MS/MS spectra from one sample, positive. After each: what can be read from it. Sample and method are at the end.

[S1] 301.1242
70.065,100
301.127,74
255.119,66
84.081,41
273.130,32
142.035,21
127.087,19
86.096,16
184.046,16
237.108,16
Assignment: Tentative formulas, best first: C9H21N2O9+ 0.79. If right, neutral C9H20N2O9, [M+H]+. Under C9H21N2O9+: fragment formulas: 273.130 C8H21N2O8+, 255.119 C8H19N2O7+, 237.108 C8H17N2O6+, 184.046 C4H10NO7+, 142.035 C2H8NO6+, 127.087 C6H11N2O+, 86.096 C5H12N+, 84.081 C5H10N+, 70.065 C4H8N+. Precursor loses CO to 273.130, CH2O2 to 255.119, CH2O2 + H2O to 237.108. RT = 0.3 min

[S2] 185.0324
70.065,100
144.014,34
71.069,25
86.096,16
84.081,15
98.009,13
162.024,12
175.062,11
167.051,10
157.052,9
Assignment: Ion formula probably C5H10KN2O3+. A better scan would help confirm this. Confidence 0.70. RT = 0.3 min.
Peak formulas, by exact mass: 70.065 = C4H8N+
Chance of each structure for C5H10N2O3 [M+K]+: Glutamine, NC(=O)CCC(N)C(=O)O 0.17; none of these 0.83

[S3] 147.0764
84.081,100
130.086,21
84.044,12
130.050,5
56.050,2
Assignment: The ion is C5H11N2O3+. RT = 0.3 min

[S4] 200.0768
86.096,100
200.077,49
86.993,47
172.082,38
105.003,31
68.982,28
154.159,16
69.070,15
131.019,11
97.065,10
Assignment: Precursor loses CO to 172.082. RT = 0.3 min

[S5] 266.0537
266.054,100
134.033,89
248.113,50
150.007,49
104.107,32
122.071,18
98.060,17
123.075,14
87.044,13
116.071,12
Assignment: Tentatively Deoxycytidine, N=c1ccn(C2CC(O)C(CO)O2)c(O)n1 (C9H13N3O4, [M+K]+). Confidence 0.64. RT = 0.3 min.
Peak formulas, by exact mass: 87.044 = C4H7O2+; 98.060 = C5H8NO+; 116.071 = C5H10NO2+; 122.071 = C6H8N3+; 150.007 = C4H5KN3O+; 266.054 = precursor
Chance of each structure for C9H13N3O4 [M+K]+: Deoxycytidine, N=c1ccn(C2CC(O)C(CO)O2)c(O)n1 0.64; none of these 0.36

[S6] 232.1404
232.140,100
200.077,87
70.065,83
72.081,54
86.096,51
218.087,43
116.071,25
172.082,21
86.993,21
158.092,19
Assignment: Ion formula probably C8H18N5O3+. Likely class: Carboxylic acids and derivatives. Confidence 0.80. RT = 0.3 min.
Peak formulas, by exact mass: 70.065 = C4H8N+; 72.081 = C4H10N+; 86.096 = C5H12N+; 116.071 = C5H10NO2+; 158.092 = C6H12N3O2+ (C2H6N2O lost); 172.082 = C5H10N5O2+ (C3H8O lost); 232.140 = precursor
Chance of each structure for C8H17N5O3 [M+H]+: Gly-Arg, N=C(N)NCCCC(NC(=O)CN)C(=O)O 0.23; Arginylglycine, N=C(N)NCCCC(N)C(=O)NCC(=O)O 0.14; none of these 0.63

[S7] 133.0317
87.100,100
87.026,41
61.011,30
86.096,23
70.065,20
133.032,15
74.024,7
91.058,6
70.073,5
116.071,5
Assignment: Precursor loses CH2O2 to 87.026. RT = 0.3 min

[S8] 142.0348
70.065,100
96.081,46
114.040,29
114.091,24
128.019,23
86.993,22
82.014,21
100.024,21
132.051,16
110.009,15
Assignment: Precursor loses CO to 114.040, CH4O to 110.009, C2H2O to 100.024, C2H4O2 to 82.014. RT = 0.4 min

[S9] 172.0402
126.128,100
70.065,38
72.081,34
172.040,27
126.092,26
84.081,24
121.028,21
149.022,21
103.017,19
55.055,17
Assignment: Ion formula probably C5H11NNaO2S+. RT = 0.4 min

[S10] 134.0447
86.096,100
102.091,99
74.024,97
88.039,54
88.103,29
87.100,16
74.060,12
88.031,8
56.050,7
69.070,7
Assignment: [M+H]+ of C4H7NO4: Aspartic acid, NC(CC(=O)O)C(=O)O. Much of the strong signal is not assigned to this ion. RT = 0.4 min

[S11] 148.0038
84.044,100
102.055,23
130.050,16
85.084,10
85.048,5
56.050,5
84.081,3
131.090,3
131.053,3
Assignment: The ion is C2H7NNaO3S+. Another ion of the same compound would help confirm this. Much of the strong signal is not assigned to this ion. RT = 0.4 min

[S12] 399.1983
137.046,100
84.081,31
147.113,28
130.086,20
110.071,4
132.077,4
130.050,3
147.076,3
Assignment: Tentative formulas, best first: C16H27N6O6+ 0.66. If right, neutral C16H26N6O6, [M+H]+. Under C16H27N6O6+: fragment formulas: 147.113 C6H15N2O2+, 137.046 C5H5N4O+, 130.086 C6H12NO2+, 84.081 C5H10N+. RT = 0.4 min

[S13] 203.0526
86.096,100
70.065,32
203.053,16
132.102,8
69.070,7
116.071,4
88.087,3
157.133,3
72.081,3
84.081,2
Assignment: No annotation. RT = 0.4 min

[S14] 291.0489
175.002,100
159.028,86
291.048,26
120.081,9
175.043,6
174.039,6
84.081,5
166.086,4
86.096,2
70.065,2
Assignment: Tentatively Deoxyinosine, O=c1[nH]cnc2c1ncn2C1CC(O)C(CO)O1 (C10H12N4O4, [M+K]+). Another ion of the same compound would help confirm this. Confidence 0.62. RT = 0.4 min.
Peak formulas, by exact mass: 84.081 = C5H10N+; 120.081 = C8H10N+; 166.086 = C9H12NO2+; 291.048 = precursor

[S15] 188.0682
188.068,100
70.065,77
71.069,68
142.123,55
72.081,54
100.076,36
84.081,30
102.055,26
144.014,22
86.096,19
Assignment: Ion formula probably C9H11NNaO2+. Another ion of the same compound would help confirm this. RT = 0.5 min

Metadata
Species: Mus musculus
Acquired on: Q Exactive
Study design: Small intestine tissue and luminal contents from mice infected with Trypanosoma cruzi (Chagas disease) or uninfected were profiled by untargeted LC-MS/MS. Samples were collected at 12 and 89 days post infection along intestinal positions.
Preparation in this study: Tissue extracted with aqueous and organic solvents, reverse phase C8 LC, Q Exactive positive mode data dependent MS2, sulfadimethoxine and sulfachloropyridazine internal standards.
Treatment: Trypanosoma cruzi infection
Material: small intestine contents
Time: 12 days post infection
Method: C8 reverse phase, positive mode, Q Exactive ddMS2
Title: Mice GIMap Small-Intestine Positive
MassIVE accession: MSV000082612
